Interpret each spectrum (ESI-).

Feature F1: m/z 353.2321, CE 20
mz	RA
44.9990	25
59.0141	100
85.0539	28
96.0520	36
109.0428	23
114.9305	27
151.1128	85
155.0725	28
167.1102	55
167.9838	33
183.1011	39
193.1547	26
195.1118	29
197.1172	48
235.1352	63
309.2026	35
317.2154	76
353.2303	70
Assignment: Best ion formula, uncertain: C20H33O5-. Estimated probability 0.66. tR 0.9 min.
Ranked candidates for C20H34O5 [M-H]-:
  dinoprost, CCCCCC(O)C=CC1C(O)CC(O)C1CC=CCCCC(=O)O: 0.08
  15-ketoprostaglandin F1alpha, CCCCCC(=O)C=CC1C(O)CC(O)C1CCCCCCC(=O)O: 0.05
  6-beta-Prostaglandin I1, CCCCCC(O)C=CC1C(O)CC2OC(CCCCC(=O)O)CC21: 0.05
  PGD1, CCCCCC(O)C=CC1C(=O)CC(O)C1CCCCCCC(=O)O: 0.04
  not listed: 0.78
Annotated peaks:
  m/z 353.2303 C20H33O5- precursor
  m/z 317.2154 C20H29O3- (loss of 2 H2O)
  m/z 235.1352 C14H19O3- (loss of C6H14O2)
  m/z 197.1172 C11H17O3- (loss of C9H16O2)
  m/z 183.1011 C10H15O3- (loss of C10H18O2)
  m/z 155.0725 C8H11O3- (loss of C12H22O2)
  m/z 151.1128 C10H15O-
  m/z 59.0141 C2H3O2-
  m/z 44.9990 CHO2-

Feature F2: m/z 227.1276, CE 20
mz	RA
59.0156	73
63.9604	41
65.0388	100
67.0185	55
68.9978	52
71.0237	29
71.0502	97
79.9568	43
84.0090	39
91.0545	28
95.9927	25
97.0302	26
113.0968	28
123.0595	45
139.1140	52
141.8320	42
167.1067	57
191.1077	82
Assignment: Best ion formula, uncertain: C12H19O4-. Estimated probability 0.54. tR 0.9 min.
Annotated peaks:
  m/z 191.1077 C12H15O2- (loss of 2 H2O)
  m/z 167.1067 C10H15O2- (loss of C2H4O2)
  m/z 139.1140 C9H15O- (loss of C3H4O3)
  m/z 113.0968 C7H13O- (loss of C5H6O3)
  m/z 97.0302 C5H5O2- (loss of C7H14O2)
  m/z 91.0545 C7H7- (loss of C5H12O4)
  m/z 71.0502 C4H7O- (loss of C8H12O3)
  m/z 68.9978 C3HO2- (loss of C9H18O2)
  m/z 67.0185 C4H3O- (loss of C8H16O3)
  m/z 65.0388 C5H5- (loss of C7H14O4)
  m/z 59.0156 C2H3O2- (loss of C10H16O2)

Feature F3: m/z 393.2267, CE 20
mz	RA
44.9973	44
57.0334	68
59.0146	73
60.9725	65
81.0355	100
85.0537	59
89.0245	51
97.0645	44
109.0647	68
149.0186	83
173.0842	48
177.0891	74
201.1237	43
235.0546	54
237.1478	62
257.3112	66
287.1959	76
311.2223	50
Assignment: Unassigned. tR 0.9 min.

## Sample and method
Species named by the depositors: Mesocricetus auratus
Mass spectrometer: Agilent 6545 QTOF
Preparation in this study: Right brain hemisphere snap-frozen, lipids extracted at CEMBIO; reversed-phase UHPLC (Poroshell 120 EC-C18) with Agilent 6545 QTOF-MS, positive and negative ESI, iterative MS/MS.
Sample: chromatography: Reversed phase; Agilent InfinityLab Poroshell 120 EC-C18 (100 x 3mm,2.7um); material: Brain
Project: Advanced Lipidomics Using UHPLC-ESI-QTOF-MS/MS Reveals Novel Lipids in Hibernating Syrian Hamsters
